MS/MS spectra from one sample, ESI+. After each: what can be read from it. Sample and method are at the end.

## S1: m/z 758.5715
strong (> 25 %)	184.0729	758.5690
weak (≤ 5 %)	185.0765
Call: Probably PC 34:2, C42H80NO8P, as [M+H]+.
Annotated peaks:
- 184.0729 = C5H15NO4P+
- 758.5690 = C42H81NO8P+ (precursor)

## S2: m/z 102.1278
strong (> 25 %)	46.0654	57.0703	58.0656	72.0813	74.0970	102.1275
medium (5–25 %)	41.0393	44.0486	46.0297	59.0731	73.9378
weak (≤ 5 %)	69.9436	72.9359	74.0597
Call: Likely Triethylamine, CCN(CC)CC (C6H15N, [M+H]+).
Annotated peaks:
- 41.0393 = C3H5+ (loss of C3H11N)
- 44.0486 = C2H6N+ (loss of C4H10)
- 46.0654 = C2H8N+ (loss of C4H8)
- 57.0703 = C4H9+ (loss of C2H7N)
- 58.0656 = C3H8N+ (loss of C3H8)
- 72.0813 = C4H10N+ (loss of C2H6)
- 74.0970 = C4H12N+ (loss of C2H4)
- 102.1275 = C6H16N+ (precursor)
Possible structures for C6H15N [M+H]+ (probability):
- Triethylamine, CCN(CC)CC, p=0.80
- something else, p=0.20

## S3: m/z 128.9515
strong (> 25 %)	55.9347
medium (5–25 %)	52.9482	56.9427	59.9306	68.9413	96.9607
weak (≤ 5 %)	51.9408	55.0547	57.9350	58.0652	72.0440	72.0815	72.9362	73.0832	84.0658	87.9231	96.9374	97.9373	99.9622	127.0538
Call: Reads as inorganic or metal-containing ion.

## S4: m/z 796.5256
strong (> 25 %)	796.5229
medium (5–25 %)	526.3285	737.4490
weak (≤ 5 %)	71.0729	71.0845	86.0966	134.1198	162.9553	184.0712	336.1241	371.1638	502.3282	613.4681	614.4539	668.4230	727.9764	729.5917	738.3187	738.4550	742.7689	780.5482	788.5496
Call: A weak lead: PC 34:2, C42H80NO8P, [M+K]+.
Annotated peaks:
- 71.0845 = C5H11+
- 86.0966 = C5H12N+
- 162.9553 = C2H5KO4P+
- 526.3285 = C28H49NO6P+
- 737.4490 = C39H71KO8P+ (loss of C3H9N)
- 796.5229 = C42H80KNO8P+ (precursor)

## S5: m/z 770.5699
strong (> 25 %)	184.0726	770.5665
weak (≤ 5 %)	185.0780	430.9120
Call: Ion C43H81NO8P+, likely [M+H]+ of C43H80NO8P; structure open. Class: Glycerophospholipids.
Annotated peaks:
- 184.0726 = C5H15NO4P+
- 770.5665 = C43H81NO8P+ (precursor)

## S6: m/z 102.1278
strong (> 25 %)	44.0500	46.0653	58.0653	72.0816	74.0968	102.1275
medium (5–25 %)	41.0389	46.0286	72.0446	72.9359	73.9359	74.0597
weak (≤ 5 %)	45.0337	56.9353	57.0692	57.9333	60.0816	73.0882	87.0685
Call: Likely Triethylamine, CCN(CC)CC (C6H15N, [M+H]+).
Annotated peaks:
- 41.0389 = C3H5+ (loss of C3H11N)
- 44.0500 = C2H6N+ (loss of C4H10)
- 46.0653 = C2H8N+ (loss of C4H8)
- 58.0653 = C3H8N+ (loss of C3H8)
- 60.0816 = C3H10N+ (loss of C3H6)
- 72.0816 = C4H10N+ (loss of C2H6)
- 74.0968 = C4H12N+ (loss of C2H4)
- 102.1275 = C6H16N+ (precursor)
Possible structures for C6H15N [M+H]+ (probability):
- Triethylamine, CCN(CC)CC, p=0.80
- something else, p=0.20

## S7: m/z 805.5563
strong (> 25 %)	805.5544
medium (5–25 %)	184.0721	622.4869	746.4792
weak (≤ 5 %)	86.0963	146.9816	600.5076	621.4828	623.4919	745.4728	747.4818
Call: Neutral losses: C3H9N to 746.4792. Small ions: 86.0963 C5H12N+. No formula scored well. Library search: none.

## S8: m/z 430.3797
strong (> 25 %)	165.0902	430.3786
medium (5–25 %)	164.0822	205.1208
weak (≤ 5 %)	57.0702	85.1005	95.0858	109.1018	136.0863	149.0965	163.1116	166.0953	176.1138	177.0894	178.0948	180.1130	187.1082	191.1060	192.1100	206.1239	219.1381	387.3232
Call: Candidate ion formulas, none certain: C27H48N3O+ (74% of fragment height). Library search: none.

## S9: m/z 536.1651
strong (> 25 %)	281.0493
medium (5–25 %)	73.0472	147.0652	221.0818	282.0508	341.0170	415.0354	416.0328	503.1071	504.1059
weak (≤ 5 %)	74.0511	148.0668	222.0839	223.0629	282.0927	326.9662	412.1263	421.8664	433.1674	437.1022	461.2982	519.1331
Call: Reads as siloxane background ion.

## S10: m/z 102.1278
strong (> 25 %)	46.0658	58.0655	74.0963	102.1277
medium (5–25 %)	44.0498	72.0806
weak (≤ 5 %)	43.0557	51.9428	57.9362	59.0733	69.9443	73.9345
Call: Likely Triethylamine, CCN(CC)CC (C6H15N, [M+H]+).
Annotated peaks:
- 44.0498 = C2H6N+ (loss of C4H10)
- 46.0658 = C2H8N+ (loss of C4H8)
- 58.0655 = C3H8N+ (loss of C3H8)
- 72.0806 = C4H10N+ (loss of C2H6)
- 74.0963 = C4H12N+ (loss of C2H4)
- 102.1277 = C6H16N+ (precursor)
Possible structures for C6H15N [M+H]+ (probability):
- Triethylamine, CCN(CC)CC, p=0.80
- something else, p=0.20

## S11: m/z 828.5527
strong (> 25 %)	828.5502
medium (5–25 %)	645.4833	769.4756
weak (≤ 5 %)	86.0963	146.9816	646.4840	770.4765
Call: Ion C46H80NNaO8P+, likely [M+Na]+ of C46H80NO8P; structure open. Class: Glycerophospholipids.
Annotated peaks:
- 86.0963 = C5H12N+
- 146.9816 = C2H5NaO4P+
- 769.4756 = C43H71NaO8P+ (loss of C3H9N)
- 828.5502 = C46H80NNaO8P+ (precursor)

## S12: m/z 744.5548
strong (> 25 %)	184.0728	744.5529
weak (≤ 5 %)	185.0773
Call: Best ion formula, uncertain: C41H79NO8P+.
Annotated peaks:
- 184.0728 = C5H15NO4P+
- 744.5529 = C41H79NO8P+ (precursor)

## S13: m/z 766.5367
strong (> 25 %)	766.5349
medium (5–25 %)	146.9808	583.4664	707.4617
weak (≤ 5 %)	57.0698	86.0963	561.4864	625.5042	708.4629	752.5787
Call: Best ion formula, uncertain: C41H78NNaO8P+. The call may need more than this one scan.
Annotated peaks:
- 57.0698 = C4H9+
- 86.0963 = C5H12N+
- 146.9808 = C2H5NaO4P+
- 707.4617 = C38H69NaO8P+ (loss of C3H9N)
- 766.5349 = C41H78NNaO8P+ (precursor)

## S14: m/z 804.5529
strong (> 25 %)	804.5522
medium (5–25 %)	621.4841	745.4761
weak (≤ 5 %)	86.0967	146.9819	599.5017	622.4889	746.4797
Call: Ion C44H80NNaO8P+, likely [M+Na]+ of C44H80NO8P; structure open.
Annotated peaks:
- 86.0967 = C5H12N+
- 146.9819 = C2H5NaO4P+
- 745.4761 = C41H71NaO8P+ (loss of C3H9N)
- 804.5522 = C44H80NNaO8P+ (precursor)

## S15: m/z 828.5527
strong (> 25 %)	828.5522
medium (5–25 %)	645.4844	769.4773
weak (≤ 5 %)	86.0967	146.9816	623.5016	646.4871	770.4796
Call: Ion C46H80NNaO8P+, likely [M+Na]+ of C46H80NO8P; structure open.
Annotated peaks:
- 86.0967 = C5H12N+
- 146.9816 = C2H5NaO4P+
- 769.4773 = C43H71NaO8P+ (loss of C3H9N)
- 828.5522 = C46H80NNaO8P+ (precursor)

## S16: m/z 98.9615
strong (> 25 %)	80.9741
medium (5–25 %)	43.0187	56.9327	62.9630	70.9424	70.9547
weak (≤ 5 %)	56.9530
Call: Reads as inorganic or metal-containing ion.

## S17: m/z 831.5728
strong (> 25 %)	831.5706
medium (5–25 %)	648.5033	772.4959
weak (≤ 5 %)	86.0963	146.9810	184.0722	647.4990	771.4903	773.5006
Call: Neutral losses: C3H9N to 772.4959. Small ions: 86.0963 C5H12N+. No formula scored well. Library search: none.

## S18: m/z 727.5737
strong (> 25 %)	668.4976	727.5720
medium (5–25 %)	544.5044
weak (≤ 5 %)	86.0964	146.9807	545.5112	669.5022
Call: Ion C39H81N2NaO6P+, likely [M+Na]+ of C39H81N2O6P; structure open.
Annotated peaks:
- 86.0964 = C5H12N+
- 668.4976 = C36H72NNaO6P+ (loss of C3H9N)
- 727.5720 = C39H81N2NaO6P+ (precursor)

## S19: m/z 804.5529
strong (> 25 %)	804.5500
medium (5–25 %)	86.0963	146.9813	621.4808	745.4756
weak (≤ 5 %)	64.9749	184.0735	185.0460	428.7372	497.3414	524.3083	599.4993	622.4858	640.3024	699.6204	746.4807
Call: Ion C44H80NNaO8P+, likely [M+Na]+ of C44H80NO8P; structure open. Class: Glycerophospholipids.
Annotated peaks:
- 86.0963 = C5H12N+
- 146.9813 = C2H5NaO4P+
- 745.4756 = C41H71NaO8P+ (loss of C3H9N)
- 804.5500 = C44H80NNaO8P+ (precursor)

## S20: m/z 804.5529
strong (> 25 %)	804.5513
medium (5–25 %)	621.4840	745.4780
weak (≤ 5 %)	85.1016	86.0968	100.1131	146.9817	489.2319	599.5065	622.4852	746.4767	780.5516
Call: Ion C44H80NNaO8P+, likely [M+Na]+ of C44H80NO8P; structure open.
Annotated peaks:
- 86.0968 = C5H12N+
- 146.9817 = C2H5NaO4P+
- 745.4780 = C41H71NaO8P+ (loss of C3H9N)
- 804.5513 = C44H80NNaO8P+ (precursor)

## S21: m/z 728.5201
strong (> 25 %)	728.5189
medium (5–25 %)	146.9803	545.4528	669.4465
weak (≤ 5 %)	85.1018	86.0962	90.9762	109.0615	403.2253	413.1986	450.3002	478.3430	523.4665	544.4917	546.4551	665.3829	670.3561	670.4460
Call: Ion C38H76NNaO8P+, likely [M+Na]+ of C38H76NO8P; structure open.
Annotated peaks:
- 85.1018 = C6H13+
- 86.0962 = C5H12N+
- 109.0615 = C5H10NaO+
- 403.2253 = C20H36O6P+
- 523.4665 = C31H64NaO4+
- 669.4465 = C35H67NaO8P+ (loss of C3H9N)
- 728.5189 = C38H76NNaO8P+ (precursor)

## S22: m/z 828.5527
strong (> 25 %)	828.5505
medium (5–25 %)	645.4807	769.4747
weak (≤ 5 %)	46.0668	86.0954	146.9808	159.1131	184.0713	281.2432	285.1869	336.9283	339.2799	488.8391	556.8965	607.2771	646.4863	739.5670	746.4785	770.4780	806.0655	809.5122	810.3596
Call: Ion C46H80NNaO8P+, likely [M+Na]+ of C46H80NO8P; structure open. Class: Glycerophospholipids.
Annotated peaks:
- 86.0954 = C5H12N+
- 146.9808 = C2H5NaO4P+
- 281.2432 = C16H34NaO2+
- 769.4747 = C43H71NaO8P+ (loss of C3H9N)
- 828.5505 = C46H80NNaO8P+ (precursor)

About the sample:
Organism: Homo sapiens
MS platform: 6545 Q-TOF LC/MS
Project: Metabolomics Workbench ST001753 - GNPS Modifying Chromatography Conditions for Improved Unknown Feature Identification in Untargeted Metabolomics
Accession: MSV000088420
